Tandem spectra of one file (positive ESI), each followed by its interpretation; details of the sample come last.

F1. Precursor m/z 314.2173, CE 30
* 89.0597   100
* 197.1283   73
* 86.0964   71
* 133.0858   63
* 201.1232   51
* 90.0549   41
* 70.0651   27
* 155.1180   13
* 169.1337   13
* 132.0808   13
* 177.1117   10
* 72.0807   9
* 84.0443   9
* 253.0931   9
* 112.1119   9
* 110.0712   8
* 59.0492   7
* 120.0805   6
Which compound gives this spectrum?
Ion formula probably C13H32NO7+. The call may need more than this one scan. tR 3.4 min.
Peaks:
59.0492 C3H7O+
89.0597 C4H9O2+
133.0858 C6H13O3+

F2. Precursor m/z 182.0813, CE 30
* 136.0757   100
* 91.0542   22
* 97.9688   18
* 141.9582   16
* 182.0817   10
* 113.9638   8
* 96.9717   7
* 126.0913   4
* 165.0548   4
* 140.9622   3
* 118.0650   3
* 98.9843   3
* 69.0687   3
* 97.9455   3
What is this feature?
Likely formula C9H11NO3 ([M+H]+, ion C9H12NO3+). tR 4.1 min.
Peaks:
91.0542 C7H7+
126.0913 C7H12NO+
136.0757 C8H10NO+
165.0548 C9H9O3+
182.0817 C9H12NO3+ (precursor)

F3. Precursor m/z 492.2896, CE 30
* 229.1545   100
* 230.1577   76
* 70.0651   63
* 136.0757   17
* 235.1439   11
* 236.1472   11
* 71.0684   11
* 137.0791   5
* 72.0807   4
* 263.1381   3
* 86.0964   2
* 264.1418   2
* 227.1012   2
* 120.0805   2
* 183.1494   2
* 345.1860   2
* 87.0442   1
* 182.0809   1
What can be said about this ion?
Ion formula probably C25H39N4O6+. What was isolated is the M+1 isotope of that ion. tR 3.6 min.

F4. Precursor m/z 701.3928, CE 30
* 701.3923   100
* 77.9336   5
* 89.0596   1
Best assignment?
Ion formula C30H62NaO16+; adduct and structure open. Another ion of the same compound would help confirm this. tR 3.7 min.

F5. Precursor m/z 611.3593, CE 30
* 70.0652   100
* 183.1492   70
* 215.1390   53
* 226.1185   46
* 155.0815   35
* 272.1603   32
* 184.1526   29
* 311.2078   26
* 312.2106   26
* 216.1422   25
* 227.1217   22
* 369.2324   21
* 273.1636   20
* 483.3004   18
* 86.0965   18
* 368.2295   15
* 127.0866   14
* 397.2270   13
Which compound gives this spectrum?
Likely formula C28H47N7O8 ([M+H]+, ion C28H48N7O8+). What was isolated is the M+1 isotope of that ion. tR 3.5 min.

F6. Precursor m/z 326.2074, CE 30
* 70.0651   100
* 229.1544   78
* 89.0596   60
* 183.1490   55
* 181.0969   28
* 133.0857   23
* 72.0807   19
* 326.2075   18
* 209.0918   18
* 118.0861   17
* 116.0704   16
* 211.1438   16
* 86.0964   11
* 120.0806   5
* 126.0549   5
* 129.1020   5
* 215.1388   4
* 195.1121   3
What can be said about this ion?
Likely formula C16H27N3O4 ([M+H]+, ion C16H28N3O4+). tR 3.3 min.
Peaks:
70.0651 C4H8N+
72.0807 C4H10N+
86.0964 C5H12N+
116.0704 C5H10NO2+
118.0861 C5H12NO2+
120.0806 C8H10N+
126.0549 C6H8NO2+
129.1020 C6H13N2O+
181.0969 C9H13N2O2+
183.1490 C10H19N2O+
209.0918 C10H13N2O3+
211.1438 C11H19N2O2+
229.1544 C11H21N2O3+
326.2075 C16H28N3O4+ (precursor)
Candidates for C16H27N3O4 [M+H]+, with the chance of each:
Pro-Ile-Pro, CCC(C)C(NC(=O)C1CCCN1)C(=O)N1CCCC1C(=O)O, p=39%
Pro-Leu-Pro, CC(C)CC(NC(=O)C1CCCN1)C(=O)N1CCCC1C(=O)O, p=7%
Ile-Pro-Pro, CCC(C)C(N)C(=O)N1CCCC1C(=O)N1CCCC1C(=O)O, p=4%
none of these, p=50%

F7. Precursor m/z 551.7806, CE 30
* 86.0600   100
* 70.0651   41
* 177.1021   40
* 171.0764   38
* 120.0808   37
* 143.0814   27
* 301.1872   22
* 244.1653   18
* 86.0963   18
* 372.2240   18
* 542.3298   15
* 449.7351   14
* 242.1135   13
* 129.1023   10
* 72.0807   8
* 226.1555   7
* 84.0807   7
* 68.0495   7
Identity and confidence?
Fragments with one fitting formula: 171.0764 C7H11N2O3+, 143.0814 C6H11N2O2+, 129.1023 C6H13N2O+, 120.0808 C8H10N+, 86.0963 C5H12N+, 86.0600 C4H8NO+, 84.0807 C5H10N+, 72.0807 C4H10N+, 70.0651 C4H8N+, 68.0495 C4H6N+. tR 3.3 min.

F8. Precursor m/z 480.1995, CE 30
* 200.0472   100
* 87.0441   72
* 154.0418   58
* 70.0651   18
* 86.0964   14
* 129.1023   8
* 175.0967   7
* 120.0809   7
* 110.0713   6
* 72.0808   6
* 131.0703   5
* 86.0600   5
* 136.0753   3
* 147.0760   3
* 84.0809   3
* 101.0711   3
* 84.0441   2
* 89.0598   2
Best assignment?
Fragments with one fitting formula: 129.1023 C6H13N2O+, 120.0809 C8H10N+, 110.0713 C5H8N3+, 87.0441 C4H7O2+, 86.0964 C5H12N+, 72.0808 C4H10N+, 70.0651 C4H8N+. tR 3.2 min.

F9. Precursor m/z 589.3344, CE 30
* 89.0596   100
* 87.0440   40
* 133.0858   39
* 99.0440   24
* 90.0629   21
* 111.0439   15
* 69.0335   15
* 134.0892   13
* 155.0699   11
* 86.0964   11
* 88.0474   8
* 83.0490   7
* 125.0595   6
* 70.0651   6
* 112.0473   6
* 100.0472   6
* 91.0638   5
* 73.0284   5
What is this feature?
Fragments with one fitting formula: 155.0699 C8H11O3+, 133.0858 C6H13O3+, 125.0595 C7H9O2+, 111.0439 C6H7O2+, 99.0440 C5H7O2+, 89.0596 C4H9O2+, 87.0440 C4H7O2+, 86.0964 C5H12N+, 83.0490 C5H7O+, 73.0284 C3H5O2+, 70.0651 C4H8N+, 69.0335 C4H5O+. tR 3.6 min.

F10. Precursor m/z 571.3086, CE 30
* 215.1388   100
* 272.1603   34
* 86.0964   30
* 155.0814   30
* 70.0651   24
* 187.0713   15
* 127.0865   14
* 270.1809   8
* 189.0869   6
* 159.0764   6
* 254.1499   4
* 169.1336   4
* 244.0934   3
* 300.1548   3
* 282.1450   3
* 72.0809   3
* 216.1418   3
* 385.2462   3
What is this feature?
Ion formula probably C25H43N6O9+. tR 3.5 min.
Peaks:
70.0651 C4H8N+
86.0964 C5H12N+
127.0865 C6H11N2O+
155.0814 C7H11N2O2+
159.0764 C6H11N2O3+
187.0713 C7H11N2O4+
189.0869 C7H13N2O4+
215.1388 C10H19N2O3+
254.1499 C12H20N3O3+
270.1809 C13H24N3O3+
272.1603 C12H22N3O4+

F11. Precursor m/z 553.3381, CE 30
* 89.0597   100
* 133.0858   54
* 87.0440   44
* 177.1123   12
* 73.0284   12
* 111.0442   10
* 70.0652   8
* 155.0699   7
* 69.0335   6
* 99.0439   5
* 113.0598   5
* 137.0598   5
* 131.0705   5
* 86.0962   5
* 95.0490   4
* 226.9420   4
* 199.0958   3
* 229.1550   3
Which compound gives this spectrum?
Fragments with one fitting formula: 155.0699 C8H11O3+, 133.0858 C6H13O3+, 113.0598 C6H9O2+, 111.0442 C6H7O2+, 99.0439 C5H7O2+, 89.0597 C4H9O2+, 87.0440 C4H7O2+, 73.0284 C3H5O2+, 70.0652 C4H8N+, 69.0335 C4H5O+. tR 4.0 min.

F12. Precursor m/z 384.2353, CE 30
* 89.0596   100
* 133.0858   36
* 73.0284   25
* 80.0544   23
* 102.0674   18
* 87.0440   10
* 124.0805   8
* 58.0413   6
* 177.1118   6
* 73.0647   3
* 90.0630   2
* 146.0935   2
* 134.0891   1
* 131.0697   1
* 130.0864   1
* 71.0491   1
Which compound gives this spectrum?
Likely multiply charged ion. Another ion of the same compound would help confirm this. tR 3.8 min.

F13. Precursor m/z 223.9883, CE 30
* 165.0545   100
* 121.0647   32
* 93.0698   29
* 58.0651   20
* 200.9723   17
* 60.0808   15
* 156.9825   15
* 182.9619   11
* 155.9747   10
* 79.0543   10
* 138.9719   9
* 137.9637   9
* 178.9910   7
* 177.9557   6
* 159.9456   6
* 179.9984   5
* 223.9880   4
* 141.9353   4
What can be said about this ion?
Unassigned. The spectrum may be mixed. tR 4.5 min.

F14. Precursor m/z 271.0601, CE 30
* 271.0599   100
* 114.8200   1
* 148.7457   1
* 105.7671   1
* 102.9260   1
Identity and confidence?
Ion formula probably C15H11O5+. A better scan would help confirm this. tR 4.6 min.

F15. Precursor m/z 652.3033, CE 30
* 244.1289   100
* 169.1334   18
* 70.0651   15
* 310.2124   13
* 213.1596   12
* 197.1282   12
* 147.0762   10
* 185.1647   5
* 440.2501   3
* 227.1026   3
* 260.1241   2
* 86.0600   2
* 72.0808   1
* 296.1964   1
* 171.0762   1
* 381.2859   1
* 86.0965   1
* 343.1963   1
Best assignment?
Tentative formulas, best first: C26H46N5O14+, score 0.27. Fragments with one fitting formula: 169.1334 C9H17N2O+, 147.0762 C5H11N2O3+, 70.0651 C4H8N+. The spectrum may be mixed. tR 3.5 min.

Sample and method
Organism or sample type: Lacticaseibacillus casei
Acquired on: Thermo Orbitrap Exploris 120
Method: positive ion mode, reversed phase
Medium: MRS
Dose: 1.5 mM
Time: 2 hours
Treatment: hydrogen peroxide oxidative stress
Genotype: evolved strain
Material: bacterial cells
Study: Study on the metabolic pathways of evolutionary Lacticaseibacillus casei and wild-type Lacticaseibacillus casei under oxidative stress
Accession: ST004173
